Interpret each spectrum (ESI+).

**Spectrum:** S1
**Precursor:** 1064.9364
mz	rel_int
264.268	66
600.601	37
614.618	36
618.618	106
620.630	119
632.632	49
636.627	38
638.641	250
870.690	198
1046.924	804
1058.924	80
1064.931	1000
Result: Tentative composition C65H124NO9+. What was isolated is the M+2 isotope of that ion. Observed at 10.2 min.

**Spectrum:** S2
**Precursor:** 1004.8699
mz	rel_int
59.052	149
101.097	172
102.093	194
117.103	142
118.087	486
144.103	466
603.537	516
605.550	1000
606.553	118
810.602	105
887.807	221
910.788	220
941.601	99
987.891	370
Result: Fragments with one fitting formula: 144.103 C7H14NO2+, 118.087 C5H12NO2+, 117.103 C5H13N2O+, 101.097 C6H13O+. No confident formula. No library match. Observed at 10.9 min.

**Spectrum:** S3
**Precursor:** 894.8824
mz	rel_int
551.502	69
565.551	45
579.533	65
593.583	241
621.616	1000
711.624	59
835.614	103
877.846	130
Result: No confident formula. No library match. Observed at 11.8 min.

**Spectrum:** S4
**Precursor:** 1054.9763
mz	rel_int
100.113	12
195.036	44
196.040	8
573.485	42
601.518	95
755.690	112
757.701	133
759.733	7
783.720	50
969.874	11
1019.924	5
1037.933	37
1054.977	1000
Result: The ion is C68H128NO6+. Class: Glycerolipids. (p = 0.91). Observed at 11.9 min.
Peak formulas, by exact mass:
  m/z 1054.977 C68H128NO6+ (precursor)
  m/z 783.720 C52H95O4+
  m/z 755.690 C50H91O4+
  m/z 601.518 C39H69O4+

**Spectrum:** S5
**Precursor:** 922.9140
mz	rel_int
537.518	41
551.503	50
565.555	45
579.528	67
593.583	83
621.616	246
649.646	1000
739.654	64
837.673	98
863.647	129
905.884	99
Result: No confident formula. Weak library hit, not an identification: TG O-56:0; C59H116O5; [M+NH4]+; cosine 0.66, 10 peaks. Observed at 12.2 min.

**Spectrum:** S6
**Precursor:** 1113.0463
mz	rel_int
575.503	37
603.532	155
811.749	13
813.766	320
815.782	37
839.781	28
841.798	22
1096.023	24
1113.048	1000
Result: The ion is C72H138NO6+. A better scan would help confirm this. Observed at 13.0 min.

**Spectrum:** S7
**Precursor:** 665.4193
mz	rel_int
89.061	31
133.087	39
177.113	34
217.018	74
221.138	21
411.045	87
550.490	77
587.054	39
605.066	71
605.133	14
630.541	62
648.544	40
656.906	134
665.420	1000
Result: Fragments with one fitting formula: 133.087 C6H13O3+, 89.061 C4H9O2+. Commonly read as 133.087 (polyethylene glycol unit), 89.061 (polyethylene glycol unit), though other structures fit. No confident formula. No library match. Observed at 14.3 min.

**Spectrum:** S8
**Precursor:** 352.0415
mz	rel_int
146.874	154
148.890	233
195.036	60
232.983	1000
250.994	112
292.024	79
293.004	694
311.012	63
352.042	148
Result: Formula candidates: C14H14N3O4S2+ (55% of fragment height). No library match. Observed at 14.4 min.

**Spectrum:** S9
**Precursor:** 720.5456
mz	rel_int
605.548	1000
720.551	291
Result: Formula candidates: C39H80NO6P2+ (100% of fragment height). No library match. Observed at 14.6 min.

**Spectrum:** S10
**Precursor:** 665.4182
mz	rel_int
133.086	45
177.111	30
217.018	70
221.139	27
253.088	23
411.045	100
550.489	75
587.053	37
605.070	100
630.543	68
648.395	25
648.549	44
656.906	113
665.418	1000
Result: Neutral losses: NH3 to 648.395. No confident formula. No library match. Observed at 15.7 min.

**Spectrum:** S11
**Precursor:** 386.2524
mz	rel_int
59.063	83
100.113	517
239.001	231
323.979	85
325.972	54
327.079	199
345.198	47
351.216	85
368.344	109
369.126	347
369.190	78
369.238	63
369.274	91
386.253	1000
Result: Neutral losses: H2O + NH3 to 351.216. Fragments with one fitting formula: 100.113 C6H14N+. No confident formula. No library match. Observed at 16.5 min.

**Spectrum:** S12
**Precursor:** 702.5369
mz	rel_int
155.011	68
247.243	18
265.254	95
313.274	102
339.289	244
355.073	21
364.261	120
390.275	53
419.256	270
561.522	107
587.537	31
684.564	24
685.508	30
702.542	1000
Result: Neutral losses: C2H8NO4P to 561.522. Formula candidates: C41H72N3O6+ (85% of fragment height). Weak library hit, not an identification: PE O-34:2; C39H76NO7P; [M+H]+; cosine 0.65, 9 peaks. Observed at 16.8 min.

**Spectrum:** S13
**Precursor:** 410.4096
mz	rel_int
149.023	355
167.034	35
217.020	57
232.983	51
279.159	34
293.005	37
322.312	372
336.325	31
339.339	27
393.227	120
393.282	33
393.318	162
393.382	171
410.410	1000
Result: Likely formula C25H51N3O ([M+H]+, ion C25H52N3O+). Observed at 17.4 min.

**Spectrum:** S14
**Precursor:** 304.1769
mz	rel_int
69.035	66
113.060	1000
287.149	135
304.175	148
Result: [M+NH4]+ of C14H22O6; a weak lead is C=C(C)C(=O)OCCOCCOCCOC(=O)C(=C)C or something close to it. Class: Carboxylic acids and derivatives. (p = 0.52). Observed at 18.2 min.
Candidates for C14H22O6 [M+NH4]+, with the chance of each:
  C=C(C)C(=O)OCCOCCOCCOC(=O)C(=C)C 47%
  something else 53%
Peak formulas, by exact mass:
  m/z 304.175 C14H26NO6+ (precursor)
  m/z 287.149 C14H23O6+ (loss of NH3)
  m/z 113.060 C6H9O2+ (loss of C8H17NO4)

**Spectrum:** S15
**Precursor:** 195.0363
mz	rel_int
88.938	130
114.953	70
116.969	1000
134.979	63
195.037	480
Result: Reads as inorganic or metal-containing ion. (p = 0.80). Observed at 19.2 min.

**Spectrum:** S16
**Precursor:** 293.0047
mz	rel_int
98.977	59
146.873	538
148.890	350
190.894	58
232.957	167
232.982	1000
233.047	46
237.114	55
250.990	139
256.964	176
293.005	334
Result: Reads as inorganic or metal-containing ion. (p = 0.80). Observed at 19.2 min.

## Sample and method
Sample origin: Mus musculus
Sample metadata: time: 36 weeks of age; treatment: high-fat diet (54% kcal lard); method: QTOF positive mode; strain: BKS (C57BLKS/J); material: sciatic nerve; genotype: wild type
Project: Metabolomics Workbench ST000780 - GNPS - High fat diet and sciatic nerves functions
